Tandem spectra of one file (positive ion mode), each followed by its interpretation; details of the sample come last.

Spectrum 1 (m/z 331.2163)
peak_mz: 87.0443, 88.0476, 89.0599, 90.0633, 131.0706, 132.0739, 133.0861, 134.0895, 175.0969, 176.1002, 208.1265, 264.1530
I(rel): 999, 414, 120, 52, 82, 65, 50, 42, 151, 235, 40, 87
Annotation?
Best ion formula, uncertain: C13H32NO8+. What was isolated is the M+1 isotope of that ion. Confidence 0.70. tR 187 s.

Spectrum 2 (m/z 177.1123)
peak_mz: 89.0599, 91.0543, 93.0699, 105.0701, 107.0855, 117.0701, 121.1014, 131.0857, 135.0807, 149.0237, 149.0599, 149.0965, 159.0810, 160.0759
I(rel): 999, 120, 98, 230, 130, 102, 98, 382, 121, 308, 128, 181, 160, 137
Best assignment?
The ion at 89.0599 would be the monomer if this is a proton-bound dimer. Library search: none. No formula scored well. By mass alone: 89.0599 C4H9O2+. Possible markers: 89.0599 (polyethylene glycol unit). tR 198 s.

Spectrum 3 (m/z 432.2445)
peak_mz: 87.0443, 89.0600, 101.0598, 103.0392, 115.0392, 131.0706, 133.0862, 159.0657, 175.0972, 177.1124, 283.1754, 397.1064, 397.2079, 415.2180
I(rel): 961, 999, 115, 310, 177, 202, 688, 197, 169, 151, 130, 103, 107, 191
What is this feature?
Best ion formula, uncertain: C17H38NO11+. Confidence 0.70. tR 203 s.
Assigned peaks: 415.2180 C17H35O11+ | 397.2079 C17H33O10+ | 283.1754 C12H27O7+ | 177.1124 C8H17O4+ | 175.0972 C8H15O4+ | 159.0657 C7H11O4+ | 131.0706 C6H11O3+ | 115.0392 C5H7O3+ | 103.0392 C4H7O3+ | 101.0598 C5H9O2+ | 89.0600 C4H9O2+ | 87.0443 C4H7O2+
Chance of each structure for C17H34O11 [M+NH4]+: O=C(O)OCCOCCOCCOCCOCCOCCOCCOCCO 7% | O=C(O)C(O)COCCOCCOCCOCCOCCOCCOCCO 3% | not listed 90%

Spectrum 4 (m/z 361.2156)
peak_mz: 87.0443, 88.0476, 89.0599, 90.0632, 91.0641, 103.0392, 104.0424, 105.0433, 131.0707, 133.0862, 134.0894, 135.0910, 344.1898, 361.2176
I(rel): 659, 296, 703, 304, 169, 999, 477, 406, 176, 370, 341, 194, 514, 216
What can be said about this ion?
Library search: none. Candidate ion formulas, none certain: C17H33N2O4S+ (score 0.50, explains 47%). Top candidate: [M+H]+ of C17H32N2O4S. If C17H33N2O4S+: peaks explained: 344.1898 C17H30NO4S+, 135.0910 C8H11N2+, 131.0707 C6H11O3+, 103.0392 C4H7O3+, 87.0443 C4H7O2+. Neutral losses: NH3 to 344.1898. tR 203 s.

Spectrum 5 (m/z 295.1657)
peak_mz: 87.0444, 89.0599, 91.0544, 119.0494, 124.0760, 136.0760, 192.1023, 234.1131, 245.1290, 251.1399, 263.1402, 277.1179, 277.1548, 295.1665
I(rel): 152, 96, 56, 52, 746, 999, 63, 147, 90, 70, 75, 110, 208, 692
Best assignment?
Tentatively H-Tyr-Leu-OH, CC(C)CC(NC(=O)C(N)Cc1ccc(O)cc1)C(=O)O or a related isomer (C15H22N2O4, [M+H]+). Likely class: Carboxylic acids and derivatives. Confidence 0.54. tR 204 s.
Assigned peaks: 295.1665 C15H23N2O4+ precursor | 277.1548 C15H21N2O3+ | 263.1402 C14H19N2O3+ | 251.1399 C13H19N2O3+ | 245.1290 C14H17N2O2+ | 234.1131 C13H16NO3+ | 192.1023 C11H14NO2+ | 136.0760 C8H10NO+ | 124.0760 C7H10NO+ | 119.0494 C8H7O+ | 91.0544 C7H7+ | 87.0444 C4H7O2+

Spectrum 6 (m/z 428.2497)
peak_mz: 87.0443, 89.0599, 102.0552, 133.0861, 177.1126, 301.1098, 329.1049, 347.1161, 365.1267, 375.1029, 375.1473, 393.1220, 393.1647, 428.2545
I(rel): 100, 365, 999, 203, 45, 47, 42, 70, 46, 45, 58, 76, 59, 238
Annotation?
C18H38NO10+; most likely C18H37NO10 as [M+H]+. No structure assigned. Confidence 0.83. tR 226 s.
Assigned peaks: 428.2545 C18H38NO10+ precursor | 177.1126 C8H17O4+ | 102.0552 C4H8NO2+ | 89.0599 C4H9O2+ | 87.0443 C4H7O2+
Chance of each structure for C18H37NO10 [M+H]+: NC(=O)COCCOCCOCCOCCOCCOCCOCCOCCO (in silico) 6% | CNC(=O)OCCOCCOCCOCCOCCOCCOCCOCCO (in silico) 6% | not listed 88%

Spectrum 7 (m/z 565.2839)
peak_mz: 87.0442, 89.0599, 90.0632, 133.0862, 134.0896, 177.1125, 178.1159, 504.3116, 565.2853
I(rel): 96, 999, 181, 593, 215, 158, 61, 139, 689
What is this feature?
C24H46NaO13+; most likely C24H46O13 as [M+Na]+. No structure assigned. Another ion of the same compound would help confirm this. Confidence 0.89. tR 254 s.
Assigned peaks: 565.2853 C24H46NaO13+ precursor | 177.1125 C8H17O4+ | 89.0599 C4H9O2+ | 87.0442 C4H7O2+

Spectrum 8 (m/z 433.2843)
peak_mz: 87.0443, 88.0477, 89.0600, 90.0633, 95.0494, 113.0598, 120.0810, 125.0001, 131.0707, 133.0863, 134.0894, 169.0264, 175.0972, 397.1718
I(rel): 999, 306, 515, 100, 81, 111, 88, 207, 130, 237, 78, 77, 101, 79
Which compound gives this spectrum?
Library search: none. No formula scored well. By mass alone: 131.0707 C6H11O3+, 120.0810 C8H10N+, 113.0598 C6H9O2+, 95.0494 C6H7O+, 89.0600 C4H9O2+, 87.0443 C4H7O2+. Possible markers: 89.0600 (polyethylene glycol unit). tR 273 s.

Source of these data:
Source given for the study: environmental samples
MS platform: Q Exactive
Sample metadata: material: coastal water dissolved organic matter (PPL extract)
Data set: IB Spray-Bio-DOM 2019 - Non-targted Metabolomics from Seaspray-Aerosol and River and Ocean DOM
